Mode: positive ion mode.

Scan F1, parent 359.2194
{"mz_array": [114.0917, 123.0919, 124.0956, 149.0709, 158.1198, 166.0975, 167.1203, 168.1237, 175.0889, 193.1002, 271.1552, 314.1608, 315.1856, 359.2175], "intensity_array": [86, 999, 93, 253, 49, 170, 274, 45, 46, 100, 86, 295, 133, 83], "ann": ["C6H12NO+", "C7H11N2+", "", "C8H9N2O+", "", "C8H12N3O+", "", "", "", "", "C15H19N4O+", "C16H20N5O2+", "", "precursor"]}
Assignment: Best ion formula, uncertain: C18H27N6O2+. Eluted at 1.7 min.

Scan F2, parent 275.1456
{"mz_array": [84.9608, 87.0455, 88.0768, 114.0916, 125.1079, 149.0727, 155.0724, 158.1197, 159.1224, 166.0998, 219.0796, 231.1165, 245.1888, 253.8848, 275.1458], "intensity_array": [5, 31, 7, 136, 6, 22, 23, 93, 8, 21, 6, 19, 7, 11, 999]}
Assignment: Best ion formula, uncertain: C11H24NaO6+. Another ion of the same compound would help confirm this. Eluted at 1.7 min.

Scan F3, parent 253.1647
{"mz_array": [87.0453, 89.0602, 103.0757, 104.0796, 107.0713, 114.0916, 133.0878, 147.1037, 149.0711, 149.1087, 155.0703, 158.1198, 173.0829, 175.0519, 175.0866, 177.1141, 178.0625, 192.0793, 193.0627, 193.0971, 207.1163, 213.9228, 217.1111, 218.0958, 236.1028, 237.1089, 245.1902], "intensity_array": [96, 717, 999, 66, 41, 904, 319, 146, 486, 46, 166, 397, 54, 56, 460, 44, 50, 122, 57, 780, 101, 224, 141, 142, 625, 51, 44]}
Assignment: [M+H]+ of C11H24O6; a weak lead is 2,5,8,11,14-Pentaoxahexadecan-16-ol, COCCOCCOCCOCCOCCO or something close to it. Some main peaks are unassigned, so the spectrum may be mixed. Eluted at 1.7 min.

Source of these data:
Species: Homo sapiens
Instrument: Q Exactive
Preparation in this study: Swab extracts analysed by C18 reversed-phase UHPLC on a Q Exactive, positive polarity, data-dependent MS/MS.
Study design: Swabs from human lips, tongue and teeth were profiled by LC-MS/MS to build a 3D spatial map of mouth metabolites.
Material: mouth swab
Method: C18 RP-UHPLC, Q Exactive, positive mode
Project: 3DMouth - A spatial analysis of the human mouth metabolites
Tags: Human, Swab, Mouth, Teeth
